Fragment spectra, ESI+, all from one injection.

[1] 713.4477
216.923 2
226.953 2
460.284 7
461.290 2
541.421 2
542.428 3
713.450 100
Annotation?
Likely formula C37H62N4O8 ([M+Na]+, ion C37H62N4NaO8+). This scan alone may not settle the call. Estimated probability 0.71. Retention 663 s.
Ranked candidates for C37H62N4O8 [M+Na]+: Veraguamide G, C=CCCCC1OC(=O)C(C(C)C)N(C)C(=O)C2CCCN2C(=O)C(C(C)CC)OC(=O)C(C(C)C)N(C)C(=O)C(C(C)C)N=C(O)C1C: 0.42 | not listed: 0.58

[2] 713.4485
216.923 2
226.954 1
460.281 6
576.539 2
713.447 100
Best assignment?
Likely formula C37H62N4O8 ([M+Na]+, ion C37H62N4NaO8+). Likely class: Peptidomimetics. This scan alone may not settle the call. Estimated probability 0.73. Retention 664 s.
Ranked candidates for C37H62N4O8 [M+Na]+: Veraguamide G, C=CCCCC1OC(=O)C(C(C)C)N(C)C(=O)C2CCCN2C(=O)C(C(C)CC)OC(=O)C(C(C)C)N(C)C(=O)C(C(C)C)N=C(O)C1C: 0.42 | not listed: 0.58

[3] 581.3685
199.092 1
282.280 1
301.212 16
302.217 2
327.229 20 C20H32NaO2+
328.233 2
581.368 100 C30H54NaO9+ (precursor)
Best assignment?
Likely formula C30H54O9 ([M+Na]+, ion C30H54NaO9+). Another ion of the same compound would help confirm this. Estimated probability 0.82. Retention 681 s.

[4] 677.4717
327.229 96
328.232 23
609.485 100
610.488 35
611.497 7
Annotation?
Ranked ion formulas (unconfirmed): C36H71O7P2+, score 0.11. Retention 682 s.

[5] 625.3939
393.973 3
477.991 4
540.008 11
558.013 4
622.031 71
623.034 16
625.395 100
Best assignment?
Composition C32H58NaO10+; not identified further. Another ion of the same compound would help confirm this. Retention 683 s.

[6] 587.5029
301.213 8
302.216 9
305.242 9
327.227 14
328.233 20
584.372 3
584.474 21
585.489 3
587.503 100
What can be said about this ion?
Tentative composition C36H68NaO4+. Retention 683 s.

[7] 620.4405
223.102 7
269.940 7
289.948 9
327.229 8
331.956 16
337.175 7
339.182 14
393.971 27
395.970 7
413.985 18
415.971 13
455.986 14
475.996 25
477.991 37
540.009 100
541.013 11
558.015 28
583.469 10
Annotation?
Composition C32H62NO10+; not identified further. This scan alone may not settle the call. Much of the strong signal is not assigned to this ion. Retention 687 s.

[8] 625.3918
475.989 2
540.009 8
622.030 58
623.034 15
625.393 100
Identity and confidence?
Tentative composition C32H58NaO10+. Another ion of the same compound would help confirm this. Retention 712 s.

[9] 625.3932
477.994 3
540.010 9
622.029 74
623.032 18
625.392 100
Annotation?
Tentative composition C32H58NaO10+. Another ion of the same compound would help confirm this. Retention 714 s.

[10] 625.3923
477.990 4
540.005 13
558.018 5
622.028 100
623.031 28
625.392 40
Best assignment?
Tentative composition C32H58NaO10+. Another ion of the same compound would help confirm this. Much of the strong signal is not assigned to this ion. Retention 727 s.

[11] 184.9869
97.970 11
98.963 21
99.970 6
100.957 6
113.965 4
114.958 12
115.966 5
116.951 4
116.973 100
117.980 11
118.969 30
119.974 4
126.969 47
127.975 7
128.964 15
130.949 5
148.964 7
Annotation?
Reads as inorganic or metal-containing ion. Estimated probability 0.80. Retention 733 s.

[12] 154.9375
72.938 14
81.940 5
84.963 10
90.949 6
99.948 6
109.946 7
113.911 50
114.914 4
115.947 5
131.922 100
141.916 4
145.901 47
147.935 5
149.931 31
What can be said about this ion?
Reads as inorganic or metal-containing ion. Estimated probability 0.80. Retention 740 s.

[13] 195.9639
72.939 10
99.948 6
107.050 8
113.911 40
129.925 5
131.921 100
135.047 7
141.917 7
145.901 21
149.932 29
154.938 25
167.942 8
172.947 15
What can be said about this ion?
Reads as inorganic or metal-containing ion. Estimated probability 0.80. Retention 742 s.

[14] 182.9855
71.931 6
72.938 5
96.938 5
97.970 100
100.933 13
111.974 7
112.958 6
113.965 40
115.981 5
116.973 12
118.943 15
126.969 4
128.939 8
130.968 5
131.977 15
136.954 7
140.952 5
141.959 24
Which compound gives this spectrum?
Reads as inorganic or metal-containing ion. Estimated probability 0.80. Retention 745 s.

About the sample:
Organism: Homo sapiens
MS platform: maXis
Preparation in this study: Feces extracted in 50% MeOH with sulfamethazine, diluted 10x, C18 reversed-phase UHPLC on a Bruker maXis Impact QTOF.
Sample metadata: material: feces; treatment: with buffer; method: C18 RP-UHPLC, Bruker maXis Impact; extract: 50% methanol; clinical group: HIV infection with opioid and methamphetamine addiction
Study: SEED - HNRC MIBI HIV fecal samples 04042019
Keywords: CMI, SEED, HIV, fecal, Human
Repository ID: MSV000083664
